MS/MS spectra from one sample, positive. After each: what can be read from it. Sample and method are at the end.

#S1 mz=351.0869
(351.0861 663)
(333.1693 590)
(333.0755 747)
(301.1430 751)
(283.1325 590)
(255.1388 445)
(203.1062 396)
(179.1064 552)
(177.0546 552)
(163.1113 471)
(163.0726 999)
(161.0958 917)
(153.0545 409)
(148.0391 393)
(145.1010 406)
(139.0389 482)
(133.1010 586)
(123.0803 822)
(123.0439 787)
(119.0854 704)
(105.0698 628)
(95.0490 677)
The ion is C20H15O6+. A better scan would help confirm this. Observed at 3.8 min.

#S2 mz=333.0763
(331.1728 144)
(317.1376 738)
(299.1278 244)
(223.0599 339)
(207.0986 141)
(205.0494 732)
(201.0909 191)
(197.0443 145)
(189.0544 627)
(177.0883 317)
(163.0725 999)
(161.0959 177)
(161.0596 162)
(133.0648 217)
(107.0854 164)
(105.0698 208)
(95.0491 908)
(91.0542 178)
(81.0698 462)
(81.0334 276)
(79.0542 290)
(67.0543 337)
Likely metal adduct ion. Observed at 3.8 min.

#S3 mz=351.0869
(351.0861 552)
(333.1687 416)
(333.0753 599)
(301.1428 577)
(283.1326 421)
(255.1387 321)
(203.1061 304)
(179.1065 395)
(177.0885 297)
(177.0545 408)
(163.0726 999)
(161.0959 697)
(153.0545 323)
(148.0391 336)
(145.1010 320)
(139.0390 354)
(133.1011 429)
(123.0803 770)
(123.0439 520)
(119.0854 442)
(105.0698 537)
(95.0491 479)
The ion is C20H15O6+. A better scan would help confirm this. Observed at 3.8 min.

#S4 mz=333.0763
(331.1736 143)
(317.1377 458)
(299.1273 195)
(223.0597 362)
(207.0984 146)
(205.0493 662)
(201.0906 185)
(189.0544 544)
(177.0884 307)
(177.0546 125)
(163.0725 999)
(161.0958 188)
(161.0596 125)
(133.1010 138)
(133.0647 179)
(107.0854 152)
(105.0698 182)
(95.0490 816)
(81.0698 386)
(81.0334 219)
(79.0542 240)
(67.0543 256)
Likely metal adduct ion. Observed at 3.8 min.

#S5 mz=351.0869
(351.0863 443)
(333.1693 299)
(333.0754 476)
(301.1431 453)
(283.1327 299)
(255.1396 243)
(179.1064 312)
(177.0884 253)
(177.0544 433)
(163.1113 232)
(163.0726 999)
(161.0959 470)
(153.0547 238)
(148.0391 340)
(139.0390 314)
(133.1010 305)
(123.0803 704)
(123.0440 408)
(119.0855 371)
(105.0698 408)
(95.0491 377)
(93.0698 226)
The ion is C20H15O6+. A better scan would help confirm this. Observed at 3.8 min.

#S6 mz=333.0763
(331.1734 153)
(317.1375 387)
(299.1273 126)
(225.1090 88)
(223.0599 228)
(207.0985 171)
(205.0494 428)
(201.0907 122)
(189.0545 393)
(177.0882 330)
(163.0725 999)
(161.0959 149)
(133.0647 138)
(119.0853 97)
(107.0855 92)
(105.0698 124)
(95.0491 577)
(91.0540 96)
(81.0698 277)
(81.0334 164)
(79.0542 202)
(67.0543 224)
Ion formula probably C20H13O5+. A better scan would help confirm this. Observed at 3.8 min.

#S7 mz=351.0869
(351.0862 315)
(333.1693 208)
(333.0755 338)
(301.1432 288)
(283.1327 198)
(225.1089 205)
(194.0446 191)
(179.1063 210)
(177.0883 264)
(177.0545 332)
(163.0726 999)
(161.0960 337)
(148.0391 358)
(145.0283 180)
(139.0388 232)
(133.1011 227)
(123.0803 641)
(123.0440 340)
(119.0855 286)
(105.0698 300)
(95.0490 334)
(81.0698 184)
Ion formula probably C20H15O6+. A better scan would help confirm this. Observed at 3.8 min.

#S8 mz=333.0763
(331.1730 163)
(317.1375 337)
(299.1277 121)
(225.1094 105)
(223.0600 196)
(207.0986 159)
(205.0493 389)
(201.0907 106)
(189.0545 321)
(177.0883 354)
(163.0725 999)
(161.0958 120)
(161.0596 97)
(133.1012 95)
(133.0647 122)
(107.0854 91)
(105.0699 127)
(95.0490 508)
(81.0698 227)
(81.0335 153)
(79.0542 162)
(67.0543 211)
Ion formula probably C20H13O5+. A better scan would help confirm this. Observed at 3.8 min.

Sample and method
MS platform: Q Exactive
Method: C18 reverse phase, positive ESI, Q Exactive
Run type: pooled QC
Study: Chemical and Genetic Fungal Diversity
